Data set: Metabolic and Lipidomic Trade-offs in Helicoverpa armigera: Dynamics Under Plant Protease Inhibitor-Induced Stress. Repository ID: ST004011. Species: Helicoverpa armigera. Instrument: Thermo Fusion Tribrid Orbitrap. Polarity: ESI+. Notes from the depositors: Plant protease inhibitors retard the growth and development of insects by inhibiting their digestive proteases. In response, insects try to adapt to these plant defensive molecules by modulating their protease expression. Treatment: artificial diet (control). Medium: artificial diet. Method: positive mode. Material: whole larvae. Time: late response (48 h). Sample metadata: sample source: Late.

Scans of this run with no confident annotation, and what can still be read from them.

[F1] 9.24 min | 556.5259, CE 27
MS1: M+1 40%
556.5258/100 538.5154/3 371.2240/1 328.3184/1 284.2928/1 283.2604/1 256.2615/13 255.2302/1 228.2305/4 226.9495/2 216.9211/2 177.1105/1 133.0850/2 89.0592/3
Likely the lipid Cer 34:0;O3 (C34H69NO4, [M+H]+). Confidence 0.73.
Fragment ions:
- m/z 556.5258 C34H70NO4+ (precursor)
- m/z 538.5154 C34H68NO3+
- m/z 328.3184 C20H42NO2+
- m/z 284.2928 C18H38NO+
- m/z 283.2604 C18H35O2+
- m/z 256.2615 C16H34NO+
- m/z 255.2302 C16H31O2+
- m/z 228.2305 C14H30NO+

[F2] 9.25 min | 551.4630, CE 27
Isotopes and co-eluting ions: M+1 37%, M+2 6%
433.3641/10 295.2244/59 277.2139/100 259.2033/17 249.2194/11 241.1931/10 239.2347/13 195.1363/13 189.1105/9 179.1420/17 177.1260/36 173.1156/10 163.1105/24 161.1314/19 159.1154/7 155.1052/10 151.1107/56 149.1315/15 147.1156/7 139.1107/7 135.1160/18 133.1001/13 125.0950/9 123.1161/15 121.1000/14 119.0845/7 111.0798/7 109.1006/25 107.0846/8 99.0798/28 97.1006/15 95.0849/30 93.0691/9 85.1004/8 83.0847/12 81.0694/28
Best ion formula, uncertain: C34H63O5+. Confidence 0.71.
Fragment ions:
- m/z 433.3641 C28H49O3+
- m/z 295.2244 C18H31O3+
- m/z 277.2139 C18H29O2+
- m/z 259.2033 C18H27O+
- m/z 249.2194 C17H29O+
- m/z 241.1931 C18H25+
- m/z 239.2347 C16H31O+
- m/z 195.1363 C12H19O2+
- m/z 189.1105 C9H17O4+
- m/z 179.1420 C12H19O+
- m/z 177.1260 C12H17O+
- m/z 173.1156 C9H17O3+
- m/z 163.1105 C11H15O+
- m/z 161.1314 C12H17+
- m/z 159.1154 C12H15+
- m/z 155.1052 C9H15O2+
- m/z 151.1107 C10H15O+
- m/z 149.1315 C11H17+
- m/z 147.1156 C11H15+
- m/z 139.1107 C9H15O+
- m/z 135.1160 C10H15+
- m/z 133.1001 C10H13+
- m/z 125.0950 C8H13O+
- m/z 123.1161 C9H15+
- m/z 121.1000 C9H13+
- m/z 119.0845 C9H11+
- m/z 111.0798 C7H11O+
- m/z 109.1006 C8H13+
- m/z 107.0846 C8H11+
- m/z 99.0798 C6H11O+
- m/z 97.1006 C7H13+
- m/z 95.0849 C7H11+
- m/z 93.0691 C7H9+
- m/z 85.1004 C6H13+
- m/z 83.0847 C6H11+
- m/z 81.0694 C6H9+

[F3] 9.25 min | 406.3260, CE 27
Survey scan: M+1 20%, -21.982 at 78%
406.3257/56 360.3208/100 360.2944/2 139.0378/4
Best ion formula, uncertain: C23H45NNaO3+. This scan alone may not settle the call. Confidence 0.87.
Ranked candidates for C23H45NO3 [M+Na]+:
- Serinolamide A, CCCCCCCCCCCCCC=CCCC(=O)N(C)C(CO)COC, p=0.13
- 11-(dodecanoylamino)undecanoic acid, CCCCCCCCCCCC(=O)NCCCCCCCCCCC(=O)O, p=0.03
- other, p=0.84
Fragment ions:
- m/z 406.3257 C23H45NNaO3+ (precursor)
- m/z 360.3208 C22H43NNaO+

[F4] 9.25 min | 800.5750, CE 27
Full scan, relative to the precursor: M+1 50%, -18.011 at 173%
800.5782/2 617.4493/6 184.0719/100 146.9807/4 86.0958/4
Likely the lipid PC 36:3;O (C44H82NO9P, [M+H]+). Confidence 0.87.
Fragment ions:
- m/z 800.5782 C44H83NO9P+ (precursor)
- m/z 617.4493 C34H66O7P+
- m/z 184.0719 C5H15NO4P+

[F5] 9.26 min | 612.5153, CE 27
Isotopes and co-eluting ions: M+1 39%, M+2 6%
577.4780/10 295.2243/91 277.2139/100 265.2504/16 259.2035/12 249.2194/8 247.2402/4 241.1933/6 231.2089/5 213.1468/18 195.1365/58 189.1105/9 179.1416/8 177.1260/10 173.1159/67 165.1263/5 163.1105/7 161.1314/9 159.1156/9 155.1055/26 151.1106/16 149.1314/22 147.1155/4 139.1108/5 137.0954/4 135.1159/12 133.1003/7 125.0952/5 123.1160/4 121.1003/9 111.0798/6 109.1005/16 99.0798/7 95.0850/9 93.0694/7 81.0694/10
C36H70NO6+; most likely C36H66O6 as [M+NH4]+. No structure assigned. Class: Fatty Acyls. Confidence 0.75.
Fragment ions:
- m/z 577.4780 C36H65O5+
- m/z 295.2243 C18H31O3+
- m/z 277.2139 C18H29O2+
- m/z 265.2504 C18H33O+
- m/z 259.2035 C18H27O+
- m/z 249.2194 C17H29O+
- m/z 247.2402 C18H31+
- m/z 241.1933 C18H25+
- m/z 231.2089 C17H27+
- m/z 213.1468 C12H21O3+
- m/z 195.1365 C12H19O2+
- m/z 189.1105 C9H17O4+
- m/z 179.1416 C12H19O+
- m/z 177.1260 C12H17O+
- m/z 173.1159 C9H17O3+
- m/z 165.1263 C11H17O+
- m/z 163.1105 C11H15O+
- m/z 161.1314 C12H17+
- m/z 159.1156 C12H15+
- m/z 155.1055 C9H15O2+
- m/z 151.1106 C10H15O+
- m/z 149.1314 C11H17+
- m/z 147.1155 C11H15+
- m/z 139.1108 C9H15O+
- m/z 137.0954 C9H13O+
- m/z 135.1159 C10H15+
- m/z 133.1003 C10H13+
- m/z 125.0952 C8H13O+
- m/z 123.1160 C9H15+
- m/z 121.1003 C9H13+
- m/z 111.0798 C7H11O+
- m/z 109.1005 C8H13+
- m/z 99.0798 C6H11O+
- m/z 95.0850 C7H11+
- m/z 93.0694 C7H9+
- m/z 81.0694 C6H9+

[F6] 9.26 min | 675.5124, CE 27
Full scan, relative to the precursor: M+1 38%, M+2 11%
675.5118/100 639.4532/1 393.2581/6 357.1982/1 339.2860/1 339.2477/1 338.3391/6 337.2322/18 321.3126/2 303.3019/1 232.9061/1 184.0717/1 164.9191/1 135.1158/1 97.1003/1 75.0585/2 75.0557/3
Best ion formula, uncertain: C39H72NaO7+. Confidence 0.53.
Fragment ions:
- m/z 675.5118 C39H72NaO7+ (precursor)
- m/z 339.2477 C18H36NaO4+
- m/z 337.2322 C18H34NaO4+

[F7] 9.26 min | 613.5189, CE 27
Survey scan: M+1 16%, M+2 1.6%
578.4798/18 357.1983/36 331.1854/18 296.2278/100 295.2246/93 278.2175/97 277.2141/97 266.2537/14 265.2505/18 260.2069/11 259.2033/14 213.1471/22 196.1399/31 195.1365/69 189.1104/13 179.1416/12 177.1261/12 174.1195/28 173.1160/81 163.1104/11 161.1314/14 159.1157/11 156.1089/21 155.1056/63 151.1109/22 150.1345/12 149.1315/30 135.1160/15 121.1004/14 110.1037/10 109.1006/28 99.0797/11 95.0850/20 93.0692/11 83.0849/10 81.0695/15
Best ion formula, uncertain: C36H70NO6+. What was isolated is the M+1 isotope of that ion. Confidence 0.71.

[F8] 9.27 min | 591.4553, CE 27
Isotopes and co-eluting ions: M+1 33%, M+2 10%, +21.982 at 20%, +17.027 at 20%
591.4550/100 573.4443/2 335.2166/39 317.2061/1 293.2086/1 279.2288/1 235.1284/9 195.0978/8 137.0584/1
Best ion formula, uncertain: C34H64NaO6+. This ion alone may not settle the call. Confidence 0.70.
Fragment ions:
- m/z 591.4550 C34H64NaO6+ (precursor)
- m/z 573.4443 C34H62NaO5+
- m/z 335.2166 C18H32NaO4+
- m/z 235.1284 C12H20NaO3+
- m/z 195.0978 C9H16NaO3+
